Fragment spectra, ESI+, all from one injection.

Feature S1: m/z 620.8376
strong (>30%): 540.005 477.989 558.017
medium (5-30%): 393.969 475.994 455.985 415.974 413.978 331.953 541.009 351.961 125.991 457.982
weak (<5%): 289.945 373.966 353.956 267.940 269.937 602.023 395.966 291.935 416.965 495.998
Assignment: Reads as inorganic or metal-containing ion. It comes off at 3.5 min.

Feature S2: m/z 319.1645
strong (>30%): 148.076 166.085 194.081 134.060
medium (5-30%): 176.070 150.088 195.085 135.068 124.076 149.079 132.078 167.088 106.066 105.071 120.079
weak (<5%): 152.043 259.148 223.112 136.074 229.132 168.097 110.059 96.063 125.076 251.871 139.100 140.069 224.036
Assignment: Ion C17H23N2O4+, likely [M+H]+ of C17H22N2O4; structure open. It comes off at 3.8 min.
Assigned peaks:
- 229.132 C14H17N2O+ loss of C3H6O3
- 223.112 C16H15O+ loss of CH8N2O3
- 194.081 C10H12NO3+
- 176.070 C10H10NO2+
- 166.085 C9H12NO2+
- 148.076 C9H10NO+
- 134.060 C8H8NO+
- 124.076 C7H10NO+

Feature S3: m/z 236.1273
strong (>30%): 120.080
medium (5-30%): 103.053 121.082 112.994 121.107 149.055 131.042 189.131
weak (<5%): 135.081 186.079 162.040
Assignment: Ion C13H18NO3+, likely [M+H]+ of C13H17NO3; structure open. This scan alone may not settle the call. It comes off at 3.9 min.
Ranked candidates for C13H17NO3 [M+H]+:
- Phe-C4:0, CCCC(=O)NC(Cc1ccccc1)C(=O)O, p=0.25
- 2-(2-methylpropanoylamino)-3-phenylpropanoic acid, CC(C)C(=O)NC(Cc1ccccc1)C(=O)O, p=0.04
- other, p=0.71
Assigned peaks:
- 135.081 C9H11O+
- 120.080 C8H10N+
- 103.053 C8H7+

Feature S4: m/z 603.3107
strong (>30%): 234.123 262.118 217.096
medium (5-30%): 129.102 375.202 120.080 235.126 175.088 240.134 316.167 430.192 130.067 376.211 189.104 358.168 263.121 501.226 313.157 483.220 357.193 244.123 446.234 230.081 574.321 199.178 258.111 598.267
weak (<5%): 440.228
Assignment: Small ions: 129.102 C6H13N2O+, 120.080 C8H10N+. Often a marker: 120.080 (phenylalanine immonium); isomers are possible. It comes off at 3.3 min.

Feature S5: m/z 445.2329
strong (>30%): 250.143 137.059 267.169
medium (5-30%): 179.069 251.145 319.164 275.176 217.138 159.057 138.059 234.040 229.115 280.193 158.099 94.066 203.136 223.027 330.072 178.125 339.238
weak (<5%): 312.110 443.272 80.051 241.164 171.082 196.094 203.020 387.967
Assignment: [M+H]+ of C24H32N2O6; a weak lead is JBIR-94, COc1cc(CCC(=O)NCCCCNC(=O)CCc2ccc(O)c(OC)c2)ccc1O or something close to it. It comes off at 3.7 min.
Ranked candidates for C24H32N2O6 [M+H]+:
- JBIR-94, COc1cc(CCC(=O)NCCCCNC(=O)CCc2ccc(O)c(OC)c2)ccc1O, p=0.40
- COc1cc(C=NCCCCN=Cc2cc(OC)c(OC)c(OC)c2)cc(OC)c1OC, p=0.03
- other, p=0.57
Assigned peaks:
- 319.164 C17H23N2O4+
- 267.169 C14H23N2O3+
- 250.143 C14H20NO3+
- 234.040 C11H8NO5+
- 137.059 C8H9O2+

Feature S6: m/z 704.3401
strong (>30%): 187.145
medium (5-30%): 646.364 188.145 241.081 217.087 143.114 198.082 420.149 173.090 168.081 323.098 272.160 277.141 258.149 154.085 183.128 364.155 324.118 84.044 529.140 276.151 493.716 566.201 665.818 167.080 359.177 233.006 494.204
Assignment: Small ions: 154.085 C8H12NO2+, 84.044 C4H6NO+. It comes off at 3.3 min.

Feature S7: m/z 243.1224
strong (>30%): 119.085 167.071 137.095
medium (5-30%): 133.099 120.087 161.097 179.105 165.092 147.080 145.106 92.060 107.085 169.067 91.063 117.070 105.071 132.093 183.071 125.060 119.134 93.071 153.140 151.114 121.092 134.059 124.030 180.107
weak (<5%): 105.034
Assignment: Ion C12H19O5+, likely [M+H]+ of C12H18O5; structure open. It comes off at 3.0 min.
Ranked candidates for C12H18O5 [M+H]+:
- O=C(O)CCC12CCCCC1(O)OC(=O)CC2, p=0.10
- O=C(O)CCC1(CCC(=O)O)CCCCC1=O, p=0.05
- 3-[3-(2-carboxyethyl)-2-oxocyclohexyl]propanoic acid, O=C(O)CCC1CCCC(CCC(=O)O)C1=O, p=0.04
- other, p=0.81
Assigned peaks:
- 179.105 C11H15O2+ loss of CH2O2 + H2O
- 161.097 C11H13O+ loss of CH6O4
- 147.080 C10H11O+ loss of C2H8O4
- 137.095 C9H13O+
- 125.060 C7H9O2+
- 119.085 C9H11+
- 117.070 C9H9+
- 107.085 C8H11+
- 93.071 C7H9+

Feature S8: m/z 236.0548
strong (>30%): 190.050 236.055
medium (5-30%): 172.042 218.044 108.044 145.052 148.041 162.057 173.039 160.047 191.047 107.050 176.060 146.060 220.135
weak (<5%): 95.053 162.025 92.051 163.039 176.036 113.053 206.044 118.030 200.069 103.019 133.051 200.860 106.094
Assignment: Ion C11H10NO5+, likely [M+H]+ of C11H9NO5; structure open. It comes off at 3.1 min.
Assigned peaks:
- 236.055 C11H10NO5+ (precursor)
- 218.044 C11H8NO4+ loss of H2O
- 206.044 C10H8NO4+ loss of CH2O
- 190.050 C10H8NO3+ loss of CH2O2
- 163.039 C9H7O3+ loss of C2H3NO2
- 146.060 C9H8NO+ loss of C2H2O4
- 108.044 C6H6NO+

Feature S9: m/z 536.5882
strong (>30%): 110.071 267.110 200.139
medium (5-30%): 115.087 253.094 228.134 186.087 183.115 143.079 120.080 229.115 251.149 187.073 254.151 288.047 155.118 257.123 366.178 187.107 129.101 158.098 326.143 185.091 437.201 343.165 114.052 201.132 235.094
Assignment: Small ions: 155.118 C8H15N2O+, 110.071 C5H8N3+. Often a marker: 110.071 (histidine immonium); isomers are possible. It comes off at 3.3 min.

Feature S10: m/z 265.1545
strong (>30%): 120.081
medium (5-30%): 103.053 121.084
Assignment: Likely Phenylalanylvaline, CC(C)C(NC(=O)C(N)Cc1ccccc1)C(=O)O or a close isomer (C14H20N2O3, [M+H]+). Class: Carboxylic acids and derivatives. It comes off at 3.2 min.
Ranked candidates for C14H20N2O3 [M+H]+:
- Phenylalanylvaline, CC(C)C(NC(=O)C(N)Cc1ccccc1)C(=O)O, p=0.49
- other, p=0.51
Assigned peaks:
- 120.081 C8H10N+
- 103.053 C8H7+

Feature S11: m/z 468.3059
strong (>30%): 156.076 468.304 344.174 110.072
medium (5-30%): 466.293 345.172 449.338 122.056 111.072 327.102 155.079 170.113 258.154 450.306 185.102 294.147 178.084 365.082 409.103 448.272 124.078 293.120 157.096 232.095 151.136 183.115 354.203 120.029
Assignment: Tentative composition C24H42N3O6+. Class: Carboxylic acids and derivatives. It comes off at 3.9 min.
Assigned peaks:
- 468.304 C24H42N3O6+ (precursor)
- 157.096 C7H13N2O2+
- 156.076 C6H10N3O2+
- 120.029 C3H6NO4+
- 110.072 C5H8N3+

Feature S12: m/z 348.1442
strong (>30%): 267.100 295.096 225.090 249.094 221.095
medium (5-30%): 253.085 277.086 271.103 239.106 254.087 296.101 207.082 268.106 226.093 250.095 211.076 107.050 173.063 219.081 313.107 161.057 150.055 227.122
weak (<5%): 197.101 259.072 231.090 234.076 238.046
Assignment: Ion formula C18H22NO6+; adduct and structure open. This scan alone may not settle the call. It comes off at 3.7 min.
Assigned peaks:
- 313.107 C18H17O5+ loss of H2O + NH3
- 295.096 C18H15O4+ loss of 2 H2O + NH3
- 277.086 C18H13O3+ loss of H9NO3
- 267.100 C17H15O3+ loss of CH7NO3
- 253.085 C16H13O3+ loss of C2H9NO3
- 239.106 C16H15O2+
- 234.076 C12H12NO4+
- 225.090 C15H13O2+
- 219.081 C16H11O+
- 150.055 C8H8NO2+
- 107.050 C7H7O+

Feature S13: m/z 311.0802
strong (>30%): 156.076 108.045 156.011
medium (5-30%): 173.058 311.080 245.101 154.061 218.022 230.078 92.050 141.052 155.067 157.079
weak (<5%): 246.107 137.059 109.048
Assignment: [M+H]+ of C12H14N4O4S, probably Sulfadimethoxine, COc1cc(NS(=O)(=O)c2ccc(N)cc2)nc(OC)n1. It comes off at 3.8 min.
Ranked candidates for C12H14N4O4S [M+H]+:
- Sulfadimethoxine, COc1cc(NS(=O)(=O)c2ccc(N)cc2)nc(OC)n1, p=0.78
- sulphamoprine, COc1cc(OC)nc(NS(=O)(=O)c2ccc(N)cc2)n1, p=0.09
- Sulfadoxine, COc1ncnc(NS(=O)(=O)c2ccc(N)cc2)c1OC, p=0.05
- other, p=0.08
Assigned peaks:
- 311.080 C12H15N4O4S+ (precursor)
- 230.078 C11H10N4O2+•
- 218.022 C6H8N3O4S+ (piece *S(=O)(=O)Nc1cc(OC)nc(OC)n1)
- 173.058 C9H7N3O+•
- 156.076 C6H10N3O2+ (piece *Nc1cc(OC)nc(OC)n1)
- 156.011 C6H6NO2S+ (piece *S(=O)(=O)c1ccc(N)cc1)
- 154.061 C6H8N3O2+ (piece *Nc1cc(OC)nc(OC)n1)
- 108.045 C6H6NO+
- 92.050 C6H6N+ (piece *c1ccc(N)cc1)

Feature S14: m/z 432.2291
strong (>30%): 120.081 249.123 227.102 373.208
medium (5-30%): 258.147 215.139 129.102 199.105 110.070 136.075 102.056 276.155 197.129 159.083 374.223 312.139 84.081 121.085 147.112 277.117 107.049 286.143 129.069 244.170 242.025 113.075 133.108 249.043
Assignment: Small ions: 147.112 C6H15N2O2+, 136.075 C8H10NO+, 129.102 C6H13N2O+, 107.049 C7H7O+, 84.081 C5H10N+. Often a marker: 136.075 (tyrosine immonium); isomers are possible. It comes off at 2.9 min.

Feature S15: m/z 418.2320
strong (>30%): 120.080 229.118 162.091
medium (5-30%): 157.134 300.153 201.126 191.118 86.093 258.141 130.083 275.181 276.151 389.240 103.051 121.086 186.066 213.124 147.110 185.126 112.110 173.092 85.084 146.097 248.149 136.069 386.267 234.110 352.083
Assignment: Small ions: 157.134 C8H17N2O+, 120.080 C8H10N+. Often a marker: 120.080 (phenylalanine immonium); isomers are possible. It comes off at 3.3 min.

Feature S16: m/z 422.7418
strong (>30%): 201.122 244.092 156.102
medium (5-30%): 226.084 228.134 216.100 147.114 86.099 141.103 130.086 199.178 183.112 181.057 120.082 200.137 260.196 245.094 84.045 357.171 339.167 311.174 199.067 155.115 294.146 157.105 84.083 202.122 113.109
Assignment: Small ions: 156.102 C8H14NO2+, 130.086 C6H12NO2+, 84.045 C4H6NO+. It comes off at 3.3 min.

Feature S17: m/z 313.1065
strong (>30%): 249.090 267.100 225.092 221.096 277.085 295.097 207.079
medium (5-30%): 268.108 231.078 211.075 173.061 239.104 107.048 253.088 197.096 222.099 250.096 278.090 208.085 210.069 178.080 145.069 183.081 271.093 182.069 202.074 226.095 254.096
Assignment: Ion C18H17O5+, likely [M+H]+ of C18H16O5; structure open. It comes off at 3.7 min.
Assigned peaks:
- 295.097 C18H15O4+ loss of H2O
- 277.085 C18H13O3+ loss of 2 H2O
- 268.108 C17H16O3+•
- 267.100 C17H15O3+ loss of CH2O2
- 249.090 C17H13O2+ loss of CH2O2 + H2O
- 221.096 C16H13O+ loss of C2H4O4
- 211.075 C14H11O2+
- 197.096 C14H13O+

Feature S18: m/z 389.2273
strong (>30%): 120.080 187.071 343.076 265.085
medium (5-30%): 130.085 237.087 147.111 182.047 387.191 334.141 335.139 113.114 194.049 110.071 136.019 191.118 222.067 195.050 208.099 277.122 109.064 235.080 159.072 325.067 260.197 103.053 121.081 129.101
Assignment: Tentative composition C18H33N2O7+. The call may need more than this one scan. It comes off at 3.4 min.

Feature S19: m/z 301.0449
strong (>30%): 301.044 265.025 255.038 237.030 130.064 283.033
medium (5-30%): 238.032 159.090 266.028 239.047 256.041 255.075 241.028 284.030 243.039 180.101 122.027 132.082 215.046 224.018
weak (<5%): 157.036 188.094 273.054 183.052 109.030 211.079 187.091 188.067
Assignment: Precursor loses H2O to 283.033, CH2O2 to 255.038, CH2O2 + H2O to 237.030. It comes off at 3.8 min.

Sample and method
Organism: Mus musculus
Mass spectrometer: impact
Health: healthy
Method: C18 RP-UHPLC, Bruker Maxis Impact, positive ESI
Material: caecum tissue
Extract: methanol-water (1:1)
Study: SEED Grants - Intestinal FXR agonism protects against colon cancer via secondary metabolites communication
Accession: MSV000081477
